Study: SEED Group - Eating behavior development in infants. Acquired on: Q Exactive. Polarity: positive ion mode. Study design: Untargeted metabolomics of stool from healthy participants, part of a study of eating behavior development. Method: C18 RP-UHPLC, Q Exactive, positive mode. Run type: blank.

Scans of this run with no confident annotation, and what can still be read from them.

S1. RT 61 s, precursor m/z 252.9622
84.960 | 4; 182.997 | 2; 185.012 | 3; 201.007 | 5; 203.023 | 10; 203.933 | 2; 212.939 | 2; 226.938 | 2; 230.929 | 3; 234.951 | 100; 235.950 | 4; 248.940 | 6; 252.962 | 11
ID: Reads as inorganic or metal-containing ion.

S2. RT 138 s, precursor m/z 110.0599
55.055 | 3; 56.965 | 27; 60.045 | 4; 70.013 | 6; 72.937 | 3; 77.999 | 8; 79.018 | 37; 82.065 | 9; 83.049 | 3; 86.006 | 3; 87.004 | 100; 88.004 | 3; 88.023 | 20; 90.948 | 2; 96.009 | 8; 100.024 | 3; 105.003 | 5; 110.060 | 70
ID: Ion formula C6H8NO+; adduct and structure open. Possibly formed in the source. Much of the strong signal is not assigned to this ion.

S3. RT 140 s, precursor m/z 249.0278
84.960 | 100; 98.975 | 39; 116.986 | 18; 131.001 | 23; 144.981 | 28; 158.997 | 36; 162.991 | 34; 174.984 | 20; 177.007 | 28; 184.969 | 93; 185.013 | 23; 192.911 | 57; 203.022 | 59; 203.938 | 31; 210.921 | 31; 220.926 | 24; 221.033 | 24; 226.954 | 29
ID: Reads as inorganic or metal-containing ion.

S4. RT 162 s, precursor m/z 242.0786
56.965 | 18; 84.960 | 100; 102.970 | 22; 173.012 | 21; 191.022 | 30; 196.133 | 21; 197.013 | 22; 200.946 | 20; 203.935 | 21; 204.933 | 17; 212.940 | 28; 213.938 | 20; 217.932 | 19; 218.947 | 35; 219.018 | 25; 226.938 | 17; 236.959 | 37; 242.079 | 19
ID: Tentative composition C12H13NNaO3+. This ion alone may not settle the call. Much of the strong signal is not assigned to this ion.

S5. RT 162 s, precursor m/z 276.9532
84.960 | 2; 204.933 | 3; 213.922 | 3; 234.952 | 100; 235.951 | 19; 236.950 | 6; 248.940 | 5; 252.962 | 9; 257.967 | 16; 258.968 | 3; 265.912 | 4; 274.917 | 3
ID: Reads as inorganic or metal-containing ion.

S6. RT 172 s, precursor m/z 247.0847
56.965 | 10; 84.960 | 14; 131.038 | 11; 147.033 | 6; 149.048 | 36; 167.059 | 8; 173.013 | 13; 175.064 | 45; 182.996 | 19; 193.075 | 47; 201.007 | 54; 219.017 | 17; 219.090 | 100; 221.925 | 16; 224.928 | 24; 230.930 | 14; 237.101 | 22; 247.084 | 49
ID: Reads as calcium adduct ion (CaC9H19O5+).

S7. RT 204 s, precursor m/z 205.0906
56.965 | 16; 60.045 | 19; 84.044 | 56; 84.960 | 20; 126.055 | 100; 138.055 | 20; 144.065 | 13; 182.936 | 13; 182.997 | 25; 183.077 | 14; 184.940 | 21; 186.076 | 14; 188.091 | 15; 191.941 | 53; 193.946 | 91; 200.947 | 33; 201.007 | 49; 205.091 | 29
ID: Tentative composition C8H14NO5+. The selected precursor is its M+1 isotope peak.

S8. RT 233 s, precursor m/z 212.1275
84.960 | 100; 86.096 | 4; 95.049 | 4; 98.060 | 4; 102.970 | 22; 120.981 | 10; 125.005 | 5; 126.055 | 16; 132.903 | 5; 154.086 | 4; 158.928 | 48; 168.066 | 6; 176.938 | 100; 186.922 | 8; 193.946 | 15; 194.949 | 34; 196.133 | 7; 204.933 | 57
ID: Tentative composition C11H18NO3+. A better scan would help confirm this. Much of the strong signal is not assigned to this ion.
